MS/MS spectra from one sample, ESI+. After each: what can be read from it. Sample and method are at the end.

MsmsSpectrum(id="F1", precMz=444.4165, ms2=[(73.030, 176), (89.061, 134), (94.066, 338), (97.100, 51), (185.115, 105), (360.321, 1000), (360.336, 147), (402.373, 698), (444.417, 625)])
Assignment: By mass alone: 94.066 C6H8N+, 73.030 C3H5O2+. RT = 609 s

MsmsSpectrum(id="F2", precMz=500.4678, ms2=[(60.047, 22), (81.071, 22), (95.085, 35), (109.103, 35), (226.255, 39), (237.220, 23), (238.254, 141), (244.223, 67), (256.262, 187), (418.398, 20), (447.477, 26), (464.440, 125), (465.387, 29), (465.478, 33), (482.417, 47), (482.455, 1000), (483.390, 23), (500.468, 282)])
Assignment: Ion formula probably C30H62NO4+. This scan alone may not settle the call. Estimated probability 0.87. RT = 606 s.
Annotated peaks: 500.468: precursor | 482.455: C30H60NO3+ loss of H2O | 256.262: C16H34NO+ | 238.254: C16H32N+

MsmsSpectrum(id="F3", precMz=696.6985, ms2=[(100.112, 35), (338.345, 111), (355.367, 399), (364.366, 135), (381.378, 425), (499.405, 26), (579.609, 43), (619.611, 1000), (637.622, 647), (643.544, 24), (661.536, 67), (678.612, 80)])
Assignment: Likely inorganic or metal-containing ion. Estimated probability 0.80. RT = 607 s

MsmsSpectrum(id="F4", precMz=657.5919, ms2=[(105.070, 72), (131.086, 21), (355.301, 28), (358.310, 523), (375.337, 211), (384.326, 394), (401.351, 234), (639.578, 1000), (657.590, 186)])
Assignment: Ion C42H77N2O3+, likely [M+H]+ of C42H76N2O3; structure open. Class: Fatty Acyls. Estimated probability 0.85. RT = 606 s.
Annotated peaks: 657.590: precursor | 401.351: C26H45N2O+ | 384.326: C26H42NO+ | 375.337: C24H43N2O+ | 358.310: C24H40NO+ | 105.070: C8H9+

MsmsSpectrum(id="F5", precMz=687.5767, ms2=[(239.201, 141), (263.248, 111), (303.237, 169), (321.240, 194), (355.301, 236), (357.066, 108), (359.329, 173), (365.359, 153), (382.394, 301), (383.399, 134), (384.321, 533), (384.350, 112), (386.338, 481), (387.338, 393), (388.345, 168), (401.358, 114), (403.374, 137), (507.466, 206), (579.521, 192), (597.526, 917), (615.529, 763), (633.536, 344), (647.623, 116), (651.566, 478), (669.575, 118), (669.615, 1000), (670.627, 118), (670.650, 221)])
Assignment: No annotation. RT = 608 s

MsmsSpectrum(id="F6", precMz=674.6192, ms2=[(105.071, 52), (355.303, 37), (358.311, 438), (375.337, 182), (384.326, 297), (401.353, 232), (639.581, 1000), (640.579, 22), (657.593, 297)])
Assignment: Ion formula probably C42H80N3O3+. This ion alone may not settle the call. Estimated probability 0.78. RT = 606 s.
Annotated peaks: 657.593: C42H77N2O3+ loss of NH3 | 639.581: C42H75N2O2+ loss of H2O + NH3 | 401.353: C26H45N2O+ | 375.337: C24H43N2O+ | 358.311: C24H40NO+ | 105.071: C8H9+

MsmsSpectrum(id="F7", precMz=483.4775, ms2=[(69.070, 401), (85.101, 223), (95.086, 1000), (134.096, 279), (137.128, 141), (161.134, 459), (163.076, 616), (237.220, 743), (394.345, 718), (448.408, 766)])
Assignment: Ion formula probably C31H63O3+. This scan alone may not settle the call. RT = 608 s

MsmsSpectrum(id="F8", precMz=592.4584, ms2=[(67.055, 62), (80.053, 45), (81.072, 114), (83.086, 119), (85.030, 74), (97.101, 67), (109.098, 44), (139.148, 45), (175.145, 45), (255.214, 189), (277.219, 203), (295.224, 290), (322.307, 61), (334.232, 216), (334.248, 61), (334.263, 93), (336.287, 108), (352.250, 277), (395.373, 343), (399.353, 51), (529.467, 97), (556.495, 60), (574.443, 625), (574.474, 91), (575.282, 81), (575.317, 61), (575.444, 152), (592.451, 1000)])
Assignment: By mass alone: 139.148 C10H19+, 97.101 C7H13+, 83.086 C6H11+, 67.055 C5H7+. RT = 607 s

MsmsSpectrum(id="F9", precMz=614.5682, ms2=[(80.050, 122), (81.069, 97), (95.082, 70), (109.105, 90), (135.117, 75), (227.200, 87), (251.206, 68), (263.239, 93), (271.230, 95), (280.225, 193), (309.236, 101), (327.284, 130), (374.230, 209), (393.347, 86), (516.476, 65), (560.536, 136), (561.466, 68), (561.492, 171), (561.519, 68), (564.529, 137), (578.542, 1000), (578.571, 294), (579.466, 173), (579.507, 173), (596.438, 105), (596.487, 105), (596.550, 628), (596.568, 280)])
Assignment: Precursor loses 3 H2O to 560.536. By mass alone: 135.117 C10H15+, 80.050 C5H6N+. RT = 607 s

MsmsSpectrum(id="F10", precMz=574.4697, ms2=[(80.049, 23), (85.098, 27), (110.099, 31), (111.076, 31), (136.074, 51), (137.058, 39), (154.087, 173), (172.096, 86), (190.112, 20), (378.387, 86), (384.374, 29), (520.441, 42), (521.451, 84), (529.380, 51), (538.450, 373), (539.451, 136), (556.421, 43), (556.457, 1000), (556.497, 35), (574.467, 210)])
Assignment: Ion C32H64NO7+, likely [M+H]+ of C32H63NO7; structure open. Estimated probability 0.76. RT = 607 s.
Annotated peaks: 574.467: precursor | 556.457: C32H62NO6+ loss of H2O | 538.450: C32H60NO5+ loss of 2 H2O | 172.096: C8H14NO3+ | 154.087: C8H12NO2+

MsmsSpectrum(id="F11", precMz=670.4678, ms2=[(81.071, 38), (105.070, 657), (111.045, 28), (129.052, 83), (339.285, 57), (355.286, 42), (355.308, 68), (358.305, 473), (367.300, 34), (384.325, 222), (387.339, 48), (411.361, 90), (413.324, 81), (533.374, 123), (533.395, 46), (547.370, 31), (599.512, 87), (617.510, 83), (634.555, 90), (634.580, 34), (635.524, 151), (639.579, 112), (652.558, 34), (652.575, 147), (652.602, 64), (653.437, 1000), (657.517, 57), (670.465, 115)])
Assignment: Ion formula probably C40H64NO7+. This scan alone may not settle the call. RT = 606 s

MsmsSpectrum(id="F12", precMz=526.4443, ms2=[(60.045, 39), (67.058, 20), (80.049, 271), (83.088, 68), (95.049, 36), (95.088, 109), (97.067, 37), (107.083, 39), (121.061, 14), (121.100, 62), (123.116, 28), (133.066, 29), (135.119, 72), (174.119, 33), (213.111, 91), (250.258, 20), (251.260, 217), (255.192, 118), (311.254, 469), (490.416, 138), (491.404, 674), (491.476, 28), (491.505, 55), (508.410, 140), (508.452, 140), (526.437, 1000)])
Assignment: By mass alone: 80.049 C5H6N+, 60.045 C2H6NO+. RT = 610 s

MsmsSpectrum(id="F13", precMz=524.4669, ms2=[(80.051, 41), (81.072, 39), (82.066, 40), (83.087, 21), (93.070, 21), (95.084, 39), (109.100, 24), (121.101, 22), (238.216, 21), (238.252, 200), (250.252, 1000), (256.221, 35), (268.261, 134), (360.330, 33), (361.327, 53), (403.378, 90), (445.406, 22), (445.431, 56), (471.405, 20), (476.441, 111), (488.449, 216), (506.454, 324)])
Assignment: A weak lead: Cer 32:2;O3, C32H61NO4, [M+H]+. Estimated probability 0.54. RT = 611 s.
Annotated peaks: 506.454: C32H60NO3+ loss of H2O | 488.449: C32H58NO2+ loss of 2 H2O | 403.378: C24H51O4+ | 250.252: C17H32N+ | 238.252: C16H32N+

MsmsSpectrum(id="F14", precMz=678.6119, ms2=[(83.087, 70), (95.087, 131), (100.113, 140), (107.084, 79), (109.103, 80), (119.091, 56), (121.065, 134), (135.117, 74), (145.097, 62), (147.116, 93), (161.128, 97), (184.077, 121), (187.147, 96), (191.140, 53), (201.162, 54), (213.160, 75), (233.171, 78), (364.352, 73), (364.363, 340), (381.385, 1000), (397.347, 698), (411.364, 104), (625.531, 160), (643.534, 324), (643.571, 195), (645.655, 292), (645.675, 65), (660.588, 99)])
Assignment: By mass alone: 147.116 C11H15+, 135.117 C10H15+, 100.113 C6H14N+, 95.087 C7H11+, 83.087 C6H11+. RT = 610 s

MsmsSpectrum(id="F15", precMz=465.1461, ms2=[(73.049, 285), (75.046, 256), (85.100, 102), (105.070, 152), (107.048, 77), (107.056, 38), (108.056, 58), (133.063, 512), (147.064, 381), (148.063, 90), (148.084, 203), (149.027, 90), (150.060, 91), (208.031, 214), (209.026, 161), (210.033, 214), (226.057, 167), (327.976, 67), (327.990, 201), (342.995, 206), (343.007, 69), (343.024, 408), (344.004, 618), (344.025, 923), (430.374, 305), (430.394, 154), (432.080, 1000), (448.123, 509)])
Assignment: By mass alone: 105.070 C8H9+, 85.100 C6H13+. RT = 607 s

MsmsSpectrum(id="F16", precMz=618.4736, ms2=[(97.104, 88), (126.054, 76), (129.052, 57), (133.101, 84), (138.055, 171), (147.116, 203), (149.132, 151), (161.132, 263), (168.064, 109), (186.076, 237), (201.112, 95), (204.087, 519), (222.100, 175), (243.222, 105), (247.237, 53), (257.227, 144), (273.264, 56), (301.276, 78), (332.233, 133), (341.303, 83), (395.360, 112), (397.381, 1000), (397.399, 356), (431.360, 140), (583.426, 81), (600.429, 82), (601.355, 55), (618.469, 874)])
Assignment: By mass alone: 149.132 C11H17+, 133.101 C10H13+. RT = 608 s

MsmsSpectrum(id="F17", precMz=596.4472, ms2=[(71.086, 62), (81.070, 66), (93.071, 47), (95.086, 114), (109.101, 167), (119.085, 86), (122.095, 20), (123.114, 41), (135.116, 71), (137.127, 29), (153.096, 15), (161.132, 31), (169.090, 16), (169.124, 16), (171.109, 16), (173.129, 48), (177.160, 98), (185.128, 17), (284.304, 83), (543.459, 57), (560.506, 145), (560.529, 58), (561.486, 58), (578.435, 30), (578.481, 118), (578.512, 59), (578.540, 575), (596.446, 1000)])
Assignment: Ion formula probably C32H63NNaO7+. This ion alone may not settle the call. RT = 609 s

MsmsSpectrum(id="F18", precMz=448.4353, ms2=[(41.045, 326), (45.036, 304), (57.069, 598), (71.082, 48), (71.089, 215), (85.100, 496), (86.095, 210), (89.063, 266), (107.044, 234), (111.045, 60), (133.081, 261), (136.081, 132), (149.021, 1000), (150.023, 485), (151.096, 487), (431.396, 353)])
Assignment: Ion formula probably C26H58NO4+. RT = 609 s

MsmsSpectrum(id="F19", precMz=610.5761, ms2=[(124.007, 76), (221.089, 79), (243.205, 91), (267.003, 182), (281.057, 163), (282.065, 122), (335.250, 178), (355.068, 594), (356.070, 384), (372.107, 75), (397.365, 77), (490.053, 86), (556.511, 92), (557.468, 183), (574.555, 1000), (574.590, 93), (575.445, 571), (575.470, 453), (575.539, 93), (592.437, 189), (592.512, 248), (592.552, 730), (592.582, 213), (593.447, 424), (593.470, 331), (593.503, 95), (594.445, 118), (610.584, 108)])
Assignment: A weak lead: Cer 38:1;O3, C38H75NO4, [M+H]+. Some main peaks are unassigned, so the spectrum may be mixed. RT = 609 s

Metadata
Source given for the study: unidentified soil organisms
Instrument: TripleTOF 5600
Run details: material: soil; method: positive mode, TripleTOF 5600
Data set: Nitrogen deposition soil samples
